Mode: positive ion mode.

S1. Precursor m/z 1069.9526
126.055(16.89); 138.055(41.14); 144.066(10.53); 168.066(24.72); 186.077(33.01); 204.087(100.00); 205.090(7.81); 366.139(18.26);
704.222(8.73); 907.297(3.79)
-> Low-mass fragments fit 168.066 C8H10NO3+, 144.066 C6H10NO3+, 138.055 C7H8NO2+. No confident formula. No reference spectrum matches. Elutes at 0.2 min.

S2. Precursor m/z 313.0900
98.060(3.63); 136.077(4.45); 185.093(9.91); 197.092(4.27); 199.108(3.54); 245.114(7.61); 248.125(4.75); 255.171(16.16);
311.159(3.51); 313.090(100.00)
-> No confident formula. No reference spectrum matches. Elutes at 0.4 min.

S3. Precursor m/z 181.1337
97.968(9.99); 109.076(100.00) <C6H9N2+ loss of C4H8O>; 123.092(33.57) <C7H11N2+ loss of C3H6O>; 136.075(10.87); 137.108(13.59) <C8H13N2+ loss of C2H4O>; 138.081(14.47); 138.114(19.23); 152.132(70.51);
153.139(25.07) <C9H17N2+ loss of CO>; 181.133(32.74) <C10H17N2O+ precursor>
-> C10H17N2O+; most likely C10H16N2O as [M+H]+. No structure assigned. (p = 0.87). Elutes at 0.4 min.
Candidates for C10H16N2O [M+H]+, with the chance of each: 5-sec-Butyl-3-methoxy-2-methylpyrazine, CCC(C)c1cnc(C)c(OC)n1: 0.13; not listed: 0.87

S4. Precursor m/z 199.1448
72.082(24.79); 85.039(10.72) <C3H5N2O+ loss of C7H14O>; 100.076(11.17) <C5H10NO+ loss of C5H9NO>; 112.074(6.20); 113.035(23.95) <C4H5N2O2+ loss of C6H14>; 126.128(100.00) <C8H16N+ loss of C2H3NO2>; 127.133(10.52); 135.074(6.20);
154.122(10.97); 171.147(12.52)
-> Tentative composition C10H19N2O2+. Possibly formed in the source. (p = 0.65). Elutes at 2.7 min.

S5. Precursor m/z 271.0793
84.083(7.76); 129.014(6.68); 153.054(9.99) <C8H9O3+ loss of C2H7NaO4>; 179.032(26.66) <C7H8NaO4+ loss of C3H8O3>; 183.026(11.24) <C6H8NaO5+ loss of C4H8O2>; 225.040(8.11); 225.074(93.99) <C9H14NaO5+ loss of CH2O2>; 226.074(11.82);
229.015(6.22); 271.079(100.00) <C10H16NaO7+ precursor>
-> C10H16NaO7+; most likely C10H16O7 as [M+Na]+. No structure assigned. This ion alone may not settle the call. (p = 0.90). Elutes at 2.9 min.

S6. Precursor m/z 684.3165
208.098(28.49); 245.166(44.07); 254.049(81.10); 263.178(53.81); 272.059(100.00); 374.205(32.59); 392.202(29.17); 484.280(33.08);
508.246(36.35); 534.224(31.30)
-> No confident formula. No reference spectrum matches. Elutes at 4.1 min.

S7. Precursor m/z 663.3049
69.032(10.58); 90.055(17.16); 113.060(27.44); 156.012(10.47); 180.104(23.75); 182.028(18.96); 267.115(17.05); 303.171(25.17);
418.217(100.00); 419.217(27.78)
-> Low-mass fragments fit 113.060 C6H9O2+, 90.055 C3H8NO2+. No confident formula. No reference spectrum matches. Elutes at 4.3 min.

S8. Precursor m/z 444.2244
130.064(17.91) <C7H9NNa+>; 148.074(26.12) <C7H11NNaO+>; 150.090(10.03); 202.083(68.41) <C10H13NNaO2+>; 203.087(6.67); 315.167(72.71) <C16H24N2NaO3+ loss of C9H7N>; 316.169(17.70); 319.140(14.43);
327.169(13.88) <C17H24N2NaO3+ loss of C8H7N>; 444.225(100.00) <C25H31N3NaO3+ precursor>
-> Tentative composition C25H31N3NaO3+. (p = 0.89). Elutes at 5.1 min.

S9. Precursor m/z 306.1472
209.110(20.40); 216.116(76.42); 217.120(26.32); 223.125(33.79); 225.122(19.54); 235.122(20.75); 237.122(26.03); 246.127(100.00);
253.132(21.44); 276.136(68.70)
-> Mass differences fit CH2O to 276.136, C2H4O2 to 246.127. Candidate ion formulas, none certain: C13H25NO5P+, score 0.31. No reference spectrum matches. Elutes at 6.0 min.

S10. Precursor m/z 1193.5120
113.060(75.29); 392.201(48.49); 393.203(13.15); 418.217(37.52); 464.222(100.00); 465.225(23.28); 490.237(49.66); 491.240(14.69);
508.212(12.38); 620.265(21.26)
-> Low-mass fragments fit 113.060 C6H9O2+. No confident formula. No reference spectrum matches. Elutes at 6.2 min.

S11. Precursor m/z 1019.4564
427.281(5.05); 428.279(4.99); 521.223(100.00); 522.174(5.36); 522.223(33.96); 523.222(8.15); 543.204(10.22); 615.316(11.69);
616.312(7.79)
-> Ion formula C62H62F2N4NaO6+; adduct and structure open. This ion alone may not settle the call. Some main peaks are unassigned, so the spectrum may be mixed. Elutes at 6.5 min.

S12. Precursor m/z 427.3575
111.081(100.00) <C7H11O+>; 121.100(26.51) <C9H13+>; 145.135(34.38); 149.134(31.64) <C11H17+>; 159.117(25.66) <C12H15+>; 161.133(63.82) <C12H17+>; 175.150(35.16); 177.164(35.55) <C13H21+>;
201.166(41.72); 219.175(39.89) <C15H23O+>
-> Ion formula C29H47O2+; adduct and structure open. This scan alone may not settle the call. (p = 0.98). Elutes at 6.7 min.

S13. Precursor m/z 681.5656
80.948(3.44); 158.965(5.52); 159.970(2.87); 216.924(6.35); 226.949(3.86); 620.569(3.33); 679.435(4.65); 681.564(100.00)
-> Reads as inorganic or metal-containing ion. (p = 0.65). Elutes at 11.1 min.

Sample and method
Source: Homo sapiens
Acquired on: maXis
Preparation in this study: Feces extracted in 50% MeOH with sulfamethazine, diluted 10x, C18 reversed-phase UHPLC on a Bruker maXis Impact QTOF.
Method: C18 RP-UHPLC, Bruker maXis Impact
Material: feces
Extract: 50% methanol
Clinical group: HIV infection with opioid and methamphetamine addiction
Treatment: no buffer
Dataset: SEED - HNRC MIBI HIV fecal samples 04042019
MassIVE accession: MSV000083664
